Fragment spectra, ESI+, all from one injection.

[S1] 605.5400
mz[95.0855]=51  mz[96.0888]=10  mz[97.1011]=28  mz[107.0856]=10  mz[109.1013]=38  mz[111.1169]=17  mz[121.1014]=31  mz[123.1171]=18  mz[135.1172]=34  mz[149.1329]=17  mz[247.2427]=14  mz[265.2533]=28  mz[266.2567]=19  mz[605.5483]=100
Low-mass fragments fit 149.1329 C11H17+, 135.1172 C10H15+, 123.1171 C9H15+, 121.1014 C9H13+, 111.1169 C8H15+, 109.1013 C8H13+, 107.0856 C8H11+, 97.1011 C7H13+, 95.0855 C7H11+. Ranked ion formulas (unconfirmed): C41H69N2O+ 0.15. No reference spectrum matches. Eluted at 28.3 min.

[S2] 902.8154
mz[601.7013]=33  mz[603.6417]=100 [C42H83O+]  mz[605.6312]=24  mz[867.9332]=3  mz[885.9406]=30
Tentative composition C57H108NO6+. Eluted at 28.3 min.

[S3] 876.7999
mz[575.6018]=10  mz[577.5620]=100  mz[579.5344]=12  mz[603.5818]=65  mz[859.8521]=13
Tentative composition C55H106NO6+. A better scan would help confirm this. Eluted at 28.3 min.

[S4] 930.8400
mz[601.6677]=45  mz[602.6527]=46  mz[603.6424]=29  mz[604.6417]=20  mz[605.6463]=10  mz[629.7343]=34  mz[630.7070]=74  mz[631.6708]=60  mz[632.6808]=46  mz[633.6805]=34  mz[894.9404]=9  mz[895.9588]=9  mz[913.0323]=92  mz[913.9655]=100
Ion formula C59H110NO6+; adduct and structure open. The selected precursor is its M+2 isotope peak. Eluted at 28.3 min.

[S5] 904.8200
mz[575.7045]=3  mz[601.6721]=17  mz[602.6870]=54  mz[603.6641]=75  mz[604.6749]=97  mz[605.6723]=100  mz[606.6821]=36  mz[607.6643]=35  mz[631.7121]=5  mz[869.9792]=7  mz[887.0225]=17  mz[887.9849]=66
Tentative composition C57H108NO6+. The selected precursor is its M+2 isotope peak. Eluted at 28.3 min.

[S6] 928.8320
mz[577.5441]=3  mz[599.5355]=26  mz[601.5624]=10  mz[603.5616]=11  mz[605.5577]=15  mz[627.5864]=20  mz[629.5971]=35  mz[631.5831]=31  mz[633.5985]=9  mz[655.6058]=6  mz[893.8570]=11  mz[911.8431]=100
Ion formula C59H110NO6+; adduct and structure open. Eluted at 28.4 min.

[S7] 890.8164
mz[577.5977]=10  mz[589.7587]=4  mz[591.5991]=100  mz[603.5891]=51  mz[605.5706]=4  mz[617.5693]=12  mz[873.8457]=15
Ion formula C56H108NO6+; adduct and structure open. A better scan would help confirm this. Eluted at 28.5 min.

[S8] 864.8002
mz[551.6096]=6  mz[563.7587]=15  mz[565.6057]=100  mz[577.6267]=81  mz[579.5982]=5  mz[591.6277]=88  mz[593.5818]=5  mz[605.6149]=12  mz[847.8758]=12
Tentative composition C54H106NO6+. A better scan would help confirm this. Eluted at 28.5 min.

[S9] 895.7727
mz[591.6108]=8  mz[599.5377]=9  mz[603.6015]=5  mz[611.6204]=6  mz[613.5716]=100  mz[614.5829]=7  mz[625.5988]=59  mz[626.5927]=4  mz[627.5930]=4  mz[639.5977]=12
Ion formula C56H104NaO6+; adduct and structure open. A better scan would help confirm this. Eluted at 28.5 min.

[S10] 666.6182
mz[283.2631]=14 [C18H35O2+]  mz[309.2786]=10 [C20H37O2+]  mz[311.2947]=100 [C20H39O2+]  mz[369.3519]=7 [C27H45+]
Ion C45H80NO2+, likely [M+NH4]+ of C45H76O2; structure open. Likely class: Steroids and steroid derivatives. Eluted at 28.5 min.

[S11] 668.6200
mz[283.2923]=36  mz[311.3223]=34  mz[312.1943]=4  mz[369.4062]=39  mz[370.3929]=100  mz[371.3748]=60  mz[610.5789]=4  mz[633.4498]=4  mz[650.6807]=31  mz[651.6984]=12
Tentative composition C41H82NO5+. A better scan would help confirm this. Some main peaks are unassigned, so the spectrum may be mixed. Eluted at 28.5 min.

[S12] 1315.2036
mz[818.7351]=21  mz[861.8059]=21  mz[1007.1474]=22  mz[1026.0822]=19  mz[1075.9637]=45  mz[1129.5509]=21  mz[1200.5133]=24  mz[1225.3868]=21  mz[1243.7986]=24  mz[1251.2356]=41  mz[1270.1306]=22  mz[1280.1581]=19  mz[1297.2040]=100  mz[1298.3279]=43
Tentative composition C90H156NO4+. Another ion of the same compound would help confirm this. Eluted at 28.6 min.

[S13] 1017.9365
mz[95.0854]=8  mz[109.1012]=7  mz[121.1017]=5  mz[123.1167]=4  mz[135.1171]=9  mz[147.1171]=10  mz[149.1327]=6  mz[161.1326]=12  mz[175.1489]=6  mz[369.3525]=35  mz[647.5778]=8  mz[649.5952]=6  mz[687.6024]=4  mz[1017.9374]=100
Low-mass fragments fit 161.1326 C12H17+, 149.1327 C11H17+, 147.1171 C11H15+, 135.1171 C10H15+, 123.1167 C9H15+, 121.1017 C9H13+, 109.1012 C8H13+, 95.0854 C7H11+. No formula scored well. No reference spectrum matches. Eluted at 28.6 min.

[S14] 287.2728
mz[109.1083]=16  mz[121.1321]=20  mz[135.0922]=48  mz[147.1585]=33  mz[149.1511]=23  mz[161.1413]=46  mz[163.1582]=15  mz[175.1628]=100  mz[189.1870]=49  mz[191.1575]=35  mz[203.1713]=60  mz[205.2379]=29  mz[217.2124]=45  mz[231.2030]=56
Ion formula C21H35+; adduct and structure open. A better scan would help confirm this. Some main peaks are unassigned, so the spectrum may be mixed. Eluted at 28.6 min.

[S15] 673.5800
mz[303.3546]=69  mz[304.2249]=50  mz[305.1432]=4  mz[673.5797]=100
Ion formula C45H76NaO2+; adduct and structure open. The selected precursor is its M+2 isotope peak. Eluted at 28.6 min.

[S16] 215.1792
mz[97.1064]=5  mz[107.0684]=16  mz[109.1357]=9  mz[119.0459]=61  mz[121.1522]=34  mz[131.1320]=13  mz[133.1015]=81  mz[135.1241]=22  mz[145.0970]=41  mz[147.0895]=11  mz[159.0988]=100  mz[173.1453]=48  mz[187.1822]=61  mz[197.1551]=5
Low-mass fragments fit 133.1015 C10H13+. No formula scored well. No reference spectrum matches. Eluted at 28.6 min.

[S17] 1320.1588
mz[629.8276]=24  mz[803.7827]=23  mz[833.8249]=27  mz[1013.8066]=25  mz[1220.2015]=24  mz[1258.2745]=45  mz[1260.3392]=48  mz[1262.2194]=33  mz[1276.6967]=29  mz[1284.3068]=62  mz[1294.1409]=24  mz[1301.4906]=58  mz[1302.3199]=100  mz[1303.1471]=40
Tentative composition C90H152NaO4+. Another ion of the same compound would help confirm this. Eluted at 28.7 min.

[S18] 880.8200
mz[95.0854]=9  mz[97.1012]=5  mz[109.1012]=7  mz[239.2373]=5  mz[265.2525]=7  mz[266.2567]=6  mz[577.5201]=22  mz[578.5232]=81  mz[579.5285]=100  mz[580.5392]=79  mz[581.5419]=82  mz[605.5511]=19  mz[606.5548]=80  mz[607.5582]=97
Tentative composition C55H108NO6+. The selected precursor is its M+2 isotope peak. Eluted at 28.8 min.

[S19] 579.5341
mz[95.0855]=47 [C7H11+]  mz[96.0889]=3  mz[97.1011]=18 [C7H13+]  mz[109.1013]=33 [C8H13+]  mz[111.1169]=10 [C8H15+]  mz[123.1171]=20 [C9H15+]  mz[125.1327]=3 [C9H17+]  mz[137.1329]=11 [C10H17+]  mz[151.1484]=4 [C11H19+]  mz[165.1642]=2 [C12H21+]  mz[221.2270]=3 [C16H29+]  mz[239.2376]=14 [C16H31O+]  mz[267.2690]=7 [C18H35O+]  mz[579.5352]=100 [C37H71O4+ (precursor)]
Tentative composition C37H71O4+. Eluted at 28.8 min.

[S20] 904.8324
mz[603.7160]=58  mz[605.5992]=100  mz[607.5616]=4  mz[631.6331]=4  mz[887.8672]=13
Tentative composition C57H110NO6+. Eluted at 28.8 min.

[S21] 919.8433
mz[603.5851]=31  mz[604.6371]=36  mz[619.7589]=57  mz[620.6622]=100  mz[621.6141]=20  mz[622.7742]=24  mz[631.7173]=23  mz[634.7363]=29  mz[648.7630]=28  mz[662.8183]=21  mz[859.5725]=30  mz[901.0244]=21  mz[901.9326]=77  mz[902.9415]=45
Tentative composition C57H111N2O6+. Another ion of the same compound would help confirm this. Eluted at 28.8 min.

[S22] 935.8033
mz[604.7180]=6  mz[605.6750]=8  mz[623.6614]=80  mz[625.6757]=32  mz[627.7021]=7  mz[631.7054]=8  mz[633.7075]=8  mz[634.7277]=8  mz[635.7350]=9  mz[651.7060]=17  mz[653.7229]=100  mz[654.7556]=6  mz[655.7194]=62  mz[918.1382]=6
Ion formula C59H108NaO6+; adduct and structure open. A better scan would help confirm this. Eluted at 28.9 min.

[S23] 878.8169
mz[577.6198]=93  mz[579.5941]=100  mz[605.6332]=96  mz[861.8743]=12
Tentative composition C55H108NO6+. A better scan would help confirm this. Eluted at 28.9 min.

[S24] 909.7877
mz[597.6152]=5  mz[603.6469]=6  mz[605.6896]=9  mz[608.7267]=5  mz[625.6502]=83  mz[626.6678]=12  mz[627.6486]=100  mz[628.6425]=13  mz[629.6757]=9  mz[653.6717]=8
Ion formula C57H106NaO6+; adduct and structure open. A better scan would help confirm this. Eluted at 28.9 min.

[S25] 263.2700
mz[104.9922]=4  mz[132.1384]=100 [C7H18NO+]
Tentative composition C14H35N2O2+. Eluted at 29.0 min.

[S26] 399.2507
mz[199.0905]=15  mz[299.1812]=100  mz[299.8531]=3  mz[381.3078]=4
Tentative composition C18H40O7P+. A better scan would help confirm this. Some main peaks are unassigned, so the spectrum may be mixed. Eluted at 29.1 min.

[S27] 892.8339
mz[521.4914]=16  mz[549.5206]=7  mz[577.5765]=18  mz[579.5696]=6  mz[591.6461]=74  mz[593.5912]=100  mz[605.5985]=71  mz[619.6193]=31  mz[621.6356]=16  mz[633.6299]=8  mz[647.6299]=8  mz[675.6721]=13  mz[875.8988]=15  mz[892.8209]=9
Tentative composition C56H110NO6+. A better scan would help confirm this. Eluted at 29.1 min.

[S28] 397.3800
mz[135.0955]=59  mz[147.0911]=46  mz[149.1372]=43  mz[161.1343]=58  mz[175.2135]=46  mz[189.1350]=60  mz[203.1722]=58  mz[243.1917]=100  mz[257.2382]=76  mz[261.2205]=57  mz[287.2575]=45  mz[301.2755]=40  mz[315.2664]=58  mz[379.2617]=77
Low-mass fragments fit 147.0911 C9H11N2+. No formula scored well. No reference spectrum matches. Eluted at 29.1 min.

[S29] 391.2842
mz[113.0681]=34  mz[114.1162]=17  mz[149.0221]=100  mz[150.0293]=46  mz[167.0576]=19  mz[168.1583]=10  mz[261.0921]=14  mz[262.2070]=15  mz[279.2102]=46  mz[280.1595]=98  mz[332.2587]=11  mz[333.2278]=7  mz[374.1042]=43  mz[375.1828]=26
Tentative composition C24H39O4+. Eluted at 29.2 min.

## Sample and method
Organism or sample type: Homo sapiens
Instrument: LTQ Velos ETD
Clinical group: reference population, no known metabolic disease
Method: LC-MS/MS lipidomics positive mode
Material: blood plasma
Data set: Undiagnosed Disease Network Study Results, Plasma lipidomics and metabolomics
